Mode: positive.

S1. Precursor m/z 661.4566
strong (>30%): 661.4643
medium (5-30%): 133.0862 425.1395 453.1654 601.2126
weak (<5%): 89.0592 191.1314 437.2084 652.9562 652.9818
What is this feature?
Small ions: 89.0592 C4H9O2+. No confident formula. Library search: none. RT 0.6 min.

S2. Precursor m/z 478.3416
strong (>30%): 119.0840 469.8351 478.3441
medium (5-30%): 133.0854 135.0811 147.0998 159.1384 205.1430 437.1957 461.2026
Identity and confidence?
Small ions: 135.0811 C9H11O+. No confident formula. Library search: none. RT 0.7 min.

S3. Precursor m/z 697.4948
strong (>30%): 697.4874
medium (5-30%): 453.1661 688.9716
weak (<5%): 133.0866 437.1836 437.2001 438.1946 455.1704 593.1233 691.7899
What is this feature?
Small ions: 133.0866 C6H13O3+. No confident formula. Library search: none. RT 0.7 min.

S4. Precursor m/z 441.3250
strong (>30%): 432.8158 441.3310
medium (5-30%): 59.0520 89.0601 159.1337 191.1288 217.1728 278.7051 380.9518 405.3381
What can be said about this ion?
Small ions: 89.0601 C4H9O2+. No confident formula. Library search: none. RT 0.9 min.

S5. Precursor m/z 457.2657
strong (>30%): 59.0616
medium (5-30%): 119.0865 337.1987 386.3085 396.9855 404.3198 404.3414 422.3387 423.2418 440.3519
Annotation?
Small ions: 119.0865 C9H11+. No confident formula. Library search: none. RT 0.9 min.

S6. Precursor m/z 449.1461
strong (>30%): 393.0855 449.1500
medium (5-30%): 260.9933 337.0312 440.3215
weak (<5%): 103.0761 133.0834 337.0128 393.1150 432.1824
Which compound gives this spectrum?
Tentative composition C19H31O8P2+. This scan alone may not settle the call. (p = 0.55). RT 1.0 min.
Peaks: m/z 103.0761 C5H11O2+ | m/z 260.9933 C5H11O8P2+ | m/z 393.0855 C15H23O8P2+ loss of C4H8 | m/z 449.1500 C19H31O8P2+ precursor
Ranked candidates for C19H30O8P2 [M+H]+: CC(C)(C)c1ccc(OP2(=O)OCC3(COP(=O)(O)OC3)CO2)c(C(C)(C)C)c1, p=0.28 | none of these, p=0.72

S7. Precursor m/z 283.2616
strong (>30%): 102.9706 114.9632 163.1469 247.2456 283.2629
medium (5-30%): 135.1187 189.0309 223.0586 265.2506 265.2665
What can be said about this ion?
Tentative composition C18H35O2+. Much of the strong signal is not assigned to this ion. RT 1.1 min.

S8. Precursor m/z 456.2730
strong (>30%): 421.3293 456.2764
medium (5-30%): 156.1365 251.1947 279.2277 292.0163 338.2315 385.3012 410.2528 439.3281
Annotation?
No confident formula. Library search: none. RT 1.1 min.

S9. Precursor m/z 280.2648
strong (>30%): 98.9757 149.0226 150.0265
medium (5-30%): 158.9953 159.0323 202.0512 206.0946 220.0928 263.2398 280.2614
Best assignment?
Tentative composition C18H34NO+. This scan alone may not settle the call. Much of the strong signal is not assigned to this ion. RT 1.1 min.

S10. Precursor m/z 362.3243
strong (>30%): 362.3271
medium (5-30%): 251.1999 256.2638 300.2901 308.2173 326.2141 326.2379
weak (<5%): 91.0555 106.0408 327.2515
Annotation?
Tentative composition C20H44NO4+. This scan alone may not settle the call. RT 1.2 min.

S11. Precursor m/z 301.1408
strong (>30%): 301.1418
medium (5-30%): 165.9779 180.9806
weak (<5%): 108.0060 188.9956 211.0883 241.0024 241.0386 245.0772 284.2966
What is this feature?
Tentative composition C16H22NaO4+. RT 1.2 min.

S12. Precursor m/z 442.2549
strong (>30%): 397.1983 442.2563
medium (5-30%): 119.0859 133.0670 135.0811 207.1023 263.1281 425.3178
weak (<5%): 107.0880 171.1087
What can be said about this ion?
Precursor loses C2H7N to 397.1983. Small ions: 135.0811 C9H11O+, 119.0859 C9H11+. No confident formula. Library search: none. RT 1.3 min.

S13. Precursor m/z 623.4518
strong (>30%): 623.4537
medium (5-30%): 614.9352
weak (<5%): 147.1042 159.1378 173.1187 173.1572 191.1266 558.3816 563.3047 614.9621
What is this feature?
No confident formula. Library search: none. RT 1.3 min.

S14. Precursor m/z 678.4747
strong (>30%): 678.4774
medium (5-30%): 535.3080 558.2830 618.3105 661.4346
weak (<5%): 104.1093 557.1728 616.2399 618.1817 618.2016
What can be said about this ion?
Tentative composition C35H68NO11+. This scan alone may not settle the call. RT 1.5 min.

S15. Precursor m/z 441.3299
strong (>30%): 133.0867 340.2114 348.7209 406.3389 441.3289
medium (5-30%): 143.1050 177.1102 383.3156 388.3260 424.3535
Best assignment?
Small ions: 133.0867 C6H13O3+. No confident formula. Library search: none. RT 1.5 min.

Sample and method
Species: Homo sapiens
Clinical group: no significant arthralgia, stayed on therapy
Time: baseline
Material: serum
Treatment: before aromatase inhibitor therapy
Method: positive mode
Title: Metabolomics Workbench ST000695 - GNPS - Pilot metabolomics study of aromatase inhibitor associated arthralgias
